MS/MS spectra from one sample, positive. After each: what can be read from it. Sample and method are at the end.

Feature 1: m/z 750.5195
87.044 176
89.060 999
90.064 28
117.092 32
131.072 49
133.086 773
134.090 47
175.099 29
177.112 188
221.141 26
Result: By mass alone: 89.060 C4H9O2+, 87.044 C4H7O2+. Possible markers: 89.060 (polyethylene glycol unit). Observed at 230 s.

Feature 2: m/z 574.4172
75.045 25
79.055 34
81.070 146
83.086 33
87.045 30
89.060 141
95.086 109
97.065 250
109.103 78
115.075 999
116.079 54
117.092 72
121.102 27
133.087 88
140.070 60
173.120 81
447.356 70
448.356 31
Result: Ion C27H60NO11+, likely [M+NH4]+ of C27H56O11; structure open. This scan alone may not settle the call. (p = 0.80). Observed at 230 s.
Possible structures for C27H56O11 [M+NH4]+ (probability): 0.10 CC(CO)OCC(C)OCC(C)OCC(C)OCC(C)OCC(C)OCC(C)OCCOCCOCCO (in silico); 0.90 none of these
Annotated peaks: 115.075 C6H11O2+; 97.065 C6H9O+; 95.086 C7H11+; 89.060 C4H9O2+; 81.070 C6H9+

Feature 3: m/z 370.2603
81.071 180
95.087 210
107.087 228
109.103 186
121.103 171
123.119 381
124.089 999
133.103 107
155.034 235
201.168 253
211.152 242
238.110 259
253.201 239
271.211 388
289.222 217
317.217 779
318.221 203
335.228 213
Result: Best ion formula, uncertain: C20H36NO5+. Observed at 234 s.

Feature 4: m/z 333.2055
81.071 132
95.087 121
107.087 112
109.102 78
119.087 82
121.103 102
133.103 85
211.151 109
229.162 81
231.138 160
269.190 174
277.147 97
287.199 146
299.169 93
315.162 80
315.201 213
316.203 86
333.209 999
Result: Precursor loses CH2O2 to 287.199, CH2O2 + H2O to 269.190. By mass alone: 81.071 C6H9+. Observed at 234 s.

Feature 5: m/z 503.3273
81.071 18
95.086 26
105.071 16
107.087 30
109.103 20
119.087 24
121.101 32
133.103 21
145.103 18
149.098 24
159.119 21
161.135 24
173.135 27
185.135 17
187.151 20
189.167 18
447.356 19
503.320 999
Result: By mass alone: 121.101 C9H13+, 105.071 C8H9+, 95.086 C7H11+, 81.071 C6H9+. Observed at 239 s.

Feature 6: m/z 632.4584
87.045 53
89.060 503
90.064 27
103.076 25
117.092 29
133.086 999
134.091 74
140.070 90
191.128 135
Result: Ion C30H66NO12+, likely [M+NH4]+ of C30H62O12; structure open. (p = 0.90). Observed at 239 s.
Possible structures for C30H62O12 [M+NH4]+ (probability): 0.10 CC(CO)OCC(C)OCC(C)OCC(C)OCC(C)OCC(C)OCC(C)OCC(C)OCCOCCOCCO (in silico); 0.90 none of these
Annotated peaks: 191.128 C9H19O4+; 133.086 C6H13O3+; 89.060 C4H9O2+; 87.045 C4H7O2+

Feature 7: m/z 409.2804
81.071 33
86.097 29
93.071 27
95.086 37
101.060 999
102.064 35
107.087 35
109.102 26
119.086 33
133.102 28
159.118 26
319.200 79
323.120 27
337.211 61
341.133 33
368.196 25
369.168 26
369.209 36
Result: Best ion formula, uncertain: C20H41O8+. This ion alone may not settle the call. (p = 0.65). Observed at 240 s.
Annotated peaks: 101.060 C5H9O2+

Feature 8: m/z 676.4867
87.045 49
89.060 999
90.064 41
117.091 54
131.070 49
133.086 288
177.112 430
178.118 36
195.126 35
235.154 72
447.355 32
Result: Tentatively CCCCCCCCOCCOCCOCCOCCOCCOCCOCCOCCOCCOCCOCCOCCO (C32H66O13, [M+NH4]+). (p = 0.69). Observed at 240 s.
Possible structures for C32H66O13 [M+NH4]+ (probability): 0.69 CCCCCCCCOCCOCCOCCOCCOCCOCCOCCOCCOCCOCCOCCOCCO; 0.31 none of these
Annotated peaks: 235.154 C11H23O5+; 177.112 C8H17O4+; 133.086 C6H13O3+; 131.070 C6H11O3+; 117.091 C6H13O2+; 89.060 C4H9O2+; 87.045 C4H7O2+

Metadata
Species: Zea mays
MS platform: Q-Exactive
Preparation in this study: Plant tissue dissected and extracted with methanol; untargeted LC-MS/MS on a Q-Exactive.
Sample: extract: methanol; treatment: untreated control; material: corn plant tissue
Study: Corn-Bacillus Interaction V
Keywords: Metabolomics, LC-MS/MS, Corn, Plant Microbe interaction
